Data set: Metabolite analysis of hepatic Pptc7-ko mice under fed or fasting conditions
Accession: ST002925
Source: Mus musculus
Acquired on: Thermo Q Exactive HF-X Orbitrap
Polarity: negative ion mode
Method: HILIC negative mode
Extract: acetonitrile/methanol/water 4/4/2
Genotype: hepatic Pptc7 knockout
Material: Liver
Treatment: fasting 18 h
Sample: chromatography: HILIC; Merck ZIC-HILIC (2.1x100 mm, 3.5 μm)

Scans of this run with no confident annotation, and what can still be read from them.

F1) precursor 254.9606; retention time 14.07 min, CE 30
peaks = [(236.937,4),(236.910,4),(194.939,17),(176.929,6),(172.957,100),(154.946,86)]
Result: Reads as inorganic or metal-containing ion. (p = 0.80) The spectrum may be mixed.

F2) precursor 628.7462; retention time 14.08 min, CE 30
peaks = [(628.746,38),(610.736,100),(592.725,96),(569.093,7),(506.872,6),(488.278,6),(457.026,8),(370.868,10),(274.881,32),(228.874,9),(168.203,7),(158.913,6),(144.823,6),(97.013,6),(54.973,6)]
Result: Reads as inorganic or metal-containing ion. (p = 0.80)

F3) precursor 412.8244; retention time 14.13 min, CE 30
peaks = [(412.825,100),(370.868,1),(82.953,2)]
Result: Reads as inorganic or metal-containing ion. This scan alone may not settle the call. (p = 0.78)

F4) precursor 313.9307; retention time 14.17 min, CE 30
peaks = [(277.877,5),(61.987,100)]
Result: Reads as inorganic or metal-containing ion. (p = 0.80)

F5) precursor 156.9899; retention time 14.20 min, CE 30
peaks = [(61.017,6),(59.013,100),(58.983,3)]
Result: Precursor loses H3PO4 to 59.013. The spectrum may be mixed.

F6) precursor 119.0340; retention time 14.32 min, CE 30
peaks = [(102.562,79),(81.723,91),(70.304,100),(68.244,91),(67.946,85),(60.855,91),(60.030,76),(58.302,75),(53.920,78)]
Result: Best ion formula, uncertain: C4H7O4-. Another ion of the same compound would help confirm this. Some main peaks are unassigned, so the spectrum may be mixed.

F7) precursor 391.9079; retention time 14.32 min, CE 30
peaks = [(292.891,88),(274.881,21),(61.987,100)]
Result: Reads as inorganic or metal-containing ion. (p = 0.80)

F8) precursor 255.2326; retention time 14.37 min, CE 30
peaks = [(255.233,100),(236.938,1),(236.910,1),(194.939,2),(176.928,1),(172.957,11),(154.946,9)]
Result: Best ion formula, uncertain: C16H31O2-.
